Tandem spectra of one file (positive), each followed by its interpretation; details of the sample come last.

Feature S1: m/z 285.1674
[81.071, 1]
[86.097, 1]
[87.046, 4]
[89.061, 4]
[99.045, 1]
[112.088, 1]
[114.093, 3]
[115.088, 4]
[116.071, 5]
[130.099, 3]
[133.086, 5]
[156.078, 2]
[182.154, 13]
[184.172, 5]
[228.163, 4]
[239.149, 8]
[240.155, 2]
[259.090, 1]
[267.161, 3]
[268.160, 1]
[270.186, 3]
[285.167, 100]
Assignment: Fragments with one fitting formula: 133.086 C6H13O3+. Commonly read as 133.086 (polyethylene glycol unit), though other structures fit. Formula: undetermined. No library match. Retention 1.1 min.

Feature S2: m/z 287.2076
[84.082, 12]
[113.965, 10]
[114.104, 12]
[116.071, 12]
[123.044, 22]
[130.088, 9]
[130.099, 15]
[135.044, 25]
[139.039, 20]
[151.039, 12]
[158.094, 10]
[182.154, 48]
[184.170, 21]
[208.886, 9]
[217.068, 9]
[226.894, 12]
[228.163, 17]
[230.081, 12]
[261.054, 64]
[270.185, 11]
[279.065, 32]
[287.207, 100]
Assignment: Fragments with one fitting formula: 116.071 C5H10NO2+. Formula: undetermined. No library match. Retention 1.1 min.

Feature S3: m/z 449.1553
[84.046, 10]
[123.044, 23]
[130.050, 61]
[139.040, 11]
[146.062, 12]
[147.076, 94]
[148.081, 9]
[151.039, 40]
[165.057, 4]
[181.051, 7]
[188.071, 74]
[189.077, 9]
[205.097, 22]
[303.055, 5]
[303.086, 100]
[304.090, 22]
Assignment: C21H25N2O9+; most likely C21H24N2O9 as [M+H]+. No structure assigned. Retention 1.1 min.
Candidates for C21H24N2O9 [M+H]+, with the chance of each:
  NC(=O)CCC(NCc1c(O)cc(O)c2c1OC(c1ccc(O)c(O)c1)C(O)C2)C(=O)O (in silico) (15%)
  none of these (85%)

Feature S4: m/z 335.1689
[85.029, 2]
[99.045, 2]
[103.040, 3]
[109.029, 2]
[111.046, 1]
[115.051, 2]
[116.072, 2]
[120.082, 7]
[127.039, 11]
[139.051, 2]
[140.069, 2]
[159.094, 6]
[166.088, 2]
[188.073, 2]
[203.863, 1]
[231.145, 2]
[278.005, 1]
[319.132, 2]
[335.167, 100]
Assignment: Fragments with one fitting formula: 127.039 C6H7O3+, 109.029 C6H5O2+. Formula: undetermined. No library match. Retention 1.1 min.

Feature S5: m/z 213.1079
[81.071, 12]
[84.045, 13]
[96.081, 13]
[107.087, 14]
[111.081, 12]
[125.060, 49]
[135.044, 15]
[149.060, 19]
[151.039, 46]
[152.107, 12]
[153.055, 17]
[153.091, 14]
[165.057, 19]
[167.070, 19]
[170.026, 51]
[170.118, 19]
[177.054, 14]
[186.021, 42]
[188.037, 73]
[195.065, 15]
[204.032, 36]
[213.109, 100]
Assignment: Fragments with one fitting formula: 111.081 C7H11O+, 96.081 C6H10N+, 84.045 C4H6NO+, 81.071 C6H9+. Commonly read as 84.045 (glutamate or glutamine fragment), though other structures fit. Formula: undetermined. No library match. Retention 1.1 min.

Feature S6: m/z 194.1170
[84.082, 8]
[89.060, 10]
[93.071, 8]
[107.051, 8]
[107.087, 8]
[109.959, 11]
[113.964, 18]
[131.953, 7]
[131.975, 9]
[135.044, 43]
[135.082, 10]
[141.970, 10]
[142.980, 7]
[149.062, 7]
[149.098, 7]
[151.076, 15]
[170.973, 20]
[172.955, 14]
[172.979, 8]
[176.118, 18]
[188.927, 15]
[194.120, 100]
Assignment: Losses from the precursor: C3H9N to 135.044. Fragments with one fitting formula: 89.060 C4H9O2+. Commonly read as 89.060 (polyethylene glycol unit), though other structures fit. Formula: undetermined. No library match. Retention 1.1 min.

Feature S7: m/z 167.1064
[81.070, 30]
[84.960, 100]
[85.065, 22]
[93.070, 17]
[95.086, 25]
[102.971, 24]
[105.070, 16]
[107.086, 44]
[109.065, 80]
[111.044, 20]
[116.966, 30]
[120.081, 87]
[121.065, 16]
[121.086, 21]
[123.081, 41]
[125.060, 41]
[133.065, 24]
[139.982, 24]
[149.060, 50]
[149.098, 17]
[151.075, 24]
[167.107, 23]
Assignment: Losses from the precursor: C3H6 to 125.060, C2H6O to 121.065, C4H8 to 111.044, C2H4O2 to 107.086. Fragments with one fitting formula: 125.060 C7H9O2+, 123.081 C8H11O+, 120.081 C8H10N+, 109.065 C7H9O+, 107.086 C8H11+, 95.086 C7H11+, 85.065 C5H9O+, 81.070 C6H9+. Commonly read as 120.081 (phenylalanine immonium), though other structures fit. Formula: undetermined. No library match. Retention 1.1 min.

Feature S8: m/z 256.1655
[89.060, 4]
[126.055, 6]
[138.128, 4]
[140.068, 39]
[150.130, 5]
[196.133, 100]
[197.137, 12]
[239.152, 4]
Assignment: Best ion formula, uncertain: C12H22N3O3+. This spectrum alone may not be enough to confirm it. Retention 1.2 min.

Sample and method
Acquired on: Q Exactive
Run type: blank
Dataset: MS Group 4 Person 4.1 through 4.4
